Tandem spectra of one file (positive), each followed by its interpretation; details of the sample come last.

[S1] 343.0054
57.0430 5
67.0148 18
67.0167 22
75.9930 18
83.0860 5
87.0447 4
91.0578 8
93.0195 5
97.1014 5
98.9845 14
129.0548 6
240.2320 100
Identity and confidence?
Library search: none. Formula: undetermined. Small ions: 129.0548 C6H9O3+, 97.1014 C7H13+, 83.0860 C6H11+. Eluted at 33.6 min.

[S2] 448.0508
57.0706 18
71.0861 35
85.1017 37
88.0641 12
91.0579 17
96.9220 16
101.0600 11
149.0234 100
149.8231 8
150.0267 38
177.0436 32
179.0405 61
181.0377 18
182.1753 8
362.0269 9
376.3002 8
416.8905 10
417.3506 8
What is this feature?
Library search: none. Formula: undetermined. Small ions: 101.0600 C5H9O2+, 85.1017 C6H13+, 71.0861 C5H11+, 57.0706 C4H9+. Eluted at 33.7 min.

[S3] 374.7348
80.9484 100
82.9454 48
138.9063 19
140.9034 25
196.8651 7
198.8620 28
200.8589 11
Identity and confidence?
Reads as inorganic or metal-containing ion. Eluted at 33.8 min.

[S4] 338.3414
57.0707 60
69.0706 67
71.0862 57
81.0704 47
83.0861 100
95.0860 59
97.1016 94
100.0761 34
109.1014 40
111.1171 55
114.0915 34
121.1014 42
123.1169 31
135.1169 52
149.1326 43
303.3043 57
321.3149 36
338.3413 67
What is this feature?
C22H44NO+; most likely C22H43NO as [M+H]+. No structure assigned. Class: Fatty Acyls. Eluted at 33.8 min.
Annotated peaks: m/z 57.0707 C4H9+; m/z 69.0706 C5H9+; m/z 71.0862 C5H11+; m/z 81.0704 C6H9+; m/z 83.0861 C6H11+; m/z 95.0860 C7H11+; m/z 97.1016 C7H13+; m/z 100.0761 C5H10NO+; m/z 109.1014 C8H13+; m/z 111.1171 C8H15+; m/z 114.0915 C6H12NO+; m/z 121.1014 C9H13+; m/z 123.1169 C9H15+; m/z 135.1169 C10H15+; m/z 149.1326 C11H17+; m/z 338.3413 C22H44NO+ precursor

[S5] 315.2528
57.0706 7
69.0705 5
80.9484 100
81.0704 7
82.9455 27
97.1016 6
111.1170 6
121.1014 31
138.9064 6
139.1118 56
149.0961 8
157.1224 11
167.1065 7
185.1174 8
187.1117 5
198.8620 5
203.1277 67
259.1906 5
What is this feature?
C18H35O4+; most likely C18H34O4 as [M+H]+. No structure assigned. Class: Fatty Acyls. Eluted at 33.8 min.
Annotated peaks: m/z 57.0706 C4H9+; m/z 69.0705 C5H9+; m/z 81.0704 C6H9+; m/z 97.1016 C7H13+; m/z 111.1170 C8H15+; m/z 121.1014 C9H13+; m/z 139.1118 C9H15O+; m/z 149.0961 C10H13O+; m/z 157.1224 C9H17O2+; m/z 167.1065 C10H15O2+; m/z 185.1174 C10H17O3+; m/z 203.1277 C10H19O4+; m/z 259.1906 C14H27O4+ loss of C4H8
Chance of each structure for C18H34O4 [M+H]+: Dibutyl sebacate, CCCCOC(=O)CCCCCCCCC(=O)OCCCC, p=28%; bis(2-methylpropyl) decanedioate, CC(C)COC(=O)CCCCCCCCC(=O)OCC(C)C, p=6%; 1-O-butyl 10-O-(2-methylpropyl) decanedioate, CCCCOC(=O)CCCCCCCCC(=O)OCC(C)C, p=3%; other, p=63%

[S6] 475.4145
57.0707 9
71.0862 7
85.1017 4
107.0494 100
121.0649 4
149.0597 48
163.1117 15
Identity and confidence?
[M+H]+ of C31H54O3; probably octadecyl 3-(3-tert-butyl-4-hydroxyphenyl)propanoate, CCCCCCCCCCCCCCCCCCOC(=O)CCc1ccc(O)c(C(C)(C)C)c1 or a near isomer. Class: Fatty Acyls. Eluted at 33.9 min.
Annotated peaks: m/z 57.0707 C4H9+; m/z 71.0862 C5H11+; m/z 85.1017 C6H13+; m/z 107.0494 C7H7O+; m/z 121.0649 C8H9O+; m/z 149.0597 C9H9O2+; m/z 163.1117 C11H15O+
Chance of each structure for C31H54O3 [M+H]+: octadecyl 3-(3-tert-butyl-4-hydroxyphenyl)propanoate, CCCCCCCCCCCCCCCCCCOC(=O)CCc1ccc(O)c(C(C)(C)C)c1, p=71%; tetradecyl 3-(3,5-ditert-butyl-4-hydroxyphenyl)propanoate, CCCCCCCCCCCCCCOC(=O)CCc1cc(C(C)(C)C)c(O)c(C(C)(C)C)c1, p=4%; other, p=25%

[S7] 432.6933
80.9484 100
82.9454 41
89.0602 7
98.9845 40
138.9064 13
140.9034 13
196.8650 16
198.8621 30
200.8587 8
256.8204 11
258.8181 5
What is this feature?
Reads as inorganic or metal-containing ion. Eluted at 33.9 min.

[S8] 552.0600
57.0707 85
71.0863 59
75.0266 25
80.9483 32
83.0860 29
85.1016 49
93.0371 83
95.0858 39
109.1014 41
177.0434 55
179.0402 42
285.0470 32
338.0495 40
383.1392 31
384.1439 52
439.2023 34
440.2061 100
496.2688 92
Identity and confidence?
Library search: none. Formula: undetermined. Small ions: 109.1014 C8H13+, 95.0858 C7H11+, 85.1016 C6H13+, 83.0860 C6H11+, 71.0863 C5H11+. Eluted at 33.9 min.

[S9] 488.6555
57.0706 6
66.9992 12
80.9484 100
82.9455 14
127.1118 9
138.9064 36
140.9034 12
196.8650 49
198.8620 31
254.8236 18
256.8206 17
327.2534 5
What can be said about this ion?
Reads as inorganic or metal-containing ion. Eluted at 33.9 min.

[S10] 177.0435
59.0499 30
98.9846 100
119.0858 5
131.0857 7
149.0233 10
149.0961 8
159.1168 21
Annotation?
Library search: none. Formula: undetermined. Small ions: 59.0499 C3H7O+. Eluted at 34.0 min.

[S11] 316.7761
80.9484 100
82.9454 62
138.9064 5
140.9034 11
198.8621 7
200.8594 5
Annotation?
Reads as inorganic or metal-containing ion. Eluted at 34.1 min.

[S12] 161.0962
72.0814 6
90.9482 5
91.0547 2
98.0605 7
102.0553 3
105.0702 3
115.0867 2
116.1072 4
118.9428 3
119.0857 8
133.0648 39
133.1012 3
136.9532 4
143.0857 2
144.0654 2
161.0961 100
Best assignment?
Tentative composition C11H13O+. This spectrum alone may not be enough to confirm it. Eluted at 34.2 min.
Annotated peaks: m/z 91.0547 C7H7+ loss of C4H6O; m/z 105.0702 C8H9+ loss of C3H4O; m/z 119.0857 C9H11+ loss of C2H2O; m/z 133.0648 C9H9O+ loss of C2H4; m/z 133.1012 C10H13+ loss of CO; m/z 143.0857 C11H11+ loss of H2O; m/z 161.0961 C11H13O+ precursor

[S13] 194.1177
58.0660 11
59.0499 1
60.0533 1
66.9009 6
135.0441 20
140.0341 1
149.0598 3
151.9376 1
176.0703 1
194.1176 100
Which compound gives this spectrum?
[M]+ of C11H16NO2; a weak lead is (4-carboxyphenyl)methyl-trimethylazanium, C[N+](C)(C)Cc1ccc(C(=O)O)cc1 or something close to it. Eluted at 34.3 min.
Annotated peaks: m/z 58.0660 C3H8N+; m/z 59.0499 C3H7O+; m/z 135.0441 C8H7O2+ loss of C3H9N; m/z 149.0598 C9H9O2+ loss of C2H7N; m/z 194.1176 C11H16NO2+ precursor
Chance of each structure for C11H16NO2 [M]+: (4-carboxyphenyl)methyl-trimethylazanium, C[N+](C)(C)Cc1ccc(C(=O)O)cc1, p=33%; (3-carboxyphenyl)methyl-trimethylazanium, C[N+](C)(C)Cc1cccc(C(=O)O)c1, p=6%; other, p=61%

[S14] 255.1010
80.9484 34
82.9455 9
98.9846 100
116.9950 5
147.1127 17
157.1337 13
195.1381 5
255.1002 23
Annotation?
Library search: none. Formula: undetermined. Small ions: 157.1337 C8H17N2O+, 147.1127 C6H15N2O2+. Eluted at 34.3 min.

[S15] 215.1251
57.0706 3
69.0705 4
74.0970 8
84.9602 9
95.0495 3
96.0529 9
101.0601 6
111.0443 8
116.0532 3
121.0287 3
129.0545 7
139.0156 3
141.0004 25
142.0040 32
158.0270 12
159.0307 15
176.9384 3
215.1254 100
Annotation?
Tentative composition C9H20NaO4+. This ion alone may not settle the call. Eluted at 34.4 min.

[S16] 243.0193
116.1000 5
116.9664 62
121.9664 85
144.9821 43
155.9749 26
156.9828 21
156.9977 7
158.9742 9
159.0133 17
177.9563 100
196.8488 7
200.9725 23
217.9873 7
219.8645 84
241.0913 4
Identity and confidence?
Reads as inorganic or metal-containing ion. Eluted at 34.6 min.

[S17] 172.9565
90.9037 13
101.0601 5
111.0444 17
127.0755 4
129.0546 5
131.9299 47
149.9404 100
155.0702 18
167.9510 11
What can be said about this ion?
Reads as inorganic or metal-containing ion. Eluted at 34.6 min.

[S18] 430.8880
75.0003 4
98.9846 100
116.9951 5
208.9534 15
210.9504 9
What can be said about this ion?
Reads as inorganic or metal-containing ion. Eluted at 34.9 min.

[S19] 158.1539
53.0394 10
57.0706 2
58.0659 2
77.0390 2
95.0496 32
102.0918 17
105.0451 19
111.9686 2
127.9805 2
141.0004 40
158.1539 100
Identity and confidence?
C9H20NO+; most likely C9H19NO as [M+H]+. No structure assigned. Eluted at 35.0 min.

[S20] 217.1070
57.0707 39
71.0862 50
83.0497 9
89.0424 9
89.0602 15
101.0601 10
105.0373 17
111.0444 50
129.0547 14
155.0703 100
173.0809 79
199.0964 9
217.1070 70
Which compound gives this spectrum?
[M+H]+ of C10H16O5; a weak lead is Lactone G (AA-DEG), O=C1CCCCC(=O)OCCOCCO1 or something close to it. Eluted at 35.2 min.
Annotated peaks: m/z 57.0707 C4H9+; m/z 71.0862 C5H11+; m/z 83.0497 C5H7O+; m/z 89.0602 C4H9O2+; m/z 101.0601 C5H9O2+; m/z 111.0444 C6H7O2+; m/z 129.0547 C6H9O3+ loss of C4H8O2; m/z 155.0703 C8H11O3+ loss of C2H6O2; m/z 173.0809 C8H13O4+ loss of C2H4O; m/z 199.0964 C10H15O4+ loss of H2O; m/z 217.1070 C10H17O5+ precursor
Chance of each structure for C10H16O5 [M+H]+: Lactone G (AA-DEG), O=C1CCCCC(=O)OCCOCCO1, p=30%; other, p=70%

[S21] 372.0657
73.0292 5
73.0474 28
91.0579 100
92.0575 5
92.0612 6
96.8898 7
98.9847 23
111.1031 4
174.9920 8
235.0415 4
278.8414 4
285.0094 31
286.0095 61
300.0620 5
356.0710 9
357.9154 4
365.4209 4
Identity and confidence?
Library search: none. Tentative formulas, best first: C15H19NO6PS+ (score 0.15, explains 54%). Eluted at 35.4 min.

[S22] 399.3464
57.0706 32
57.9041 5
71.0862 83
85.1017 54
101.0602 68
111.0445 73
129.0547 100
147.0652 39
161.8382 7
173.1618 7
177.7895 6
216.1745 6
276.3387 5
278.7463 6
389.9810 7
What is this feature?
C24H47O4+; most likely C24H46O4 as [M+H]+. No structure assigned. Class: Fatty Acyls. Eluted at 35.8 min.
Annotated peaks: m/z 57.0706 C4H9+; m/z 71.0862 C5H11+; m/z 85.1017 C6H13+; m/z 101.0602 C5H9O2+; m/z 111.0445 C6H7O2+; m/z 129.0547 C6H9O3+; m/z 147.0652 C6H11O4+
Chance of each structure for C24H46O4 [M+H]+: bis(7-methyloctyl) hexanedioate, CC(C)CCCCCCOC(=O)CCCCC(=O)OCCCCCCC(C)C, p=16%; dinonyl hexanedioate, CCCCCCCCCOC(=O)CCCCC(=O)OCCCCCCCCC, p=3%; other, p=81%

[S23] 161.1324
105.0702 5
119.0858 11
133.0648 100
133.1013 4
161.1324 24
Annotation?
Ion formula C12H17+; adduct and structure open. Eluted at 35.8 min.

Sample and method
Species named by the depositors: Bathymodiolus antarcticus|1684310
Acquired on: Q Exactive
Preparation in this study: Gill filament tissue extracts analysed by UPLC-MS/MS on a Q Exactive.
This injection: material: gill filament
Data set: MetaboLights MTBLS746 - GNPS Spatial metabolomics of in situ, host-microbe interactions (UPLC-MS/MS assay)
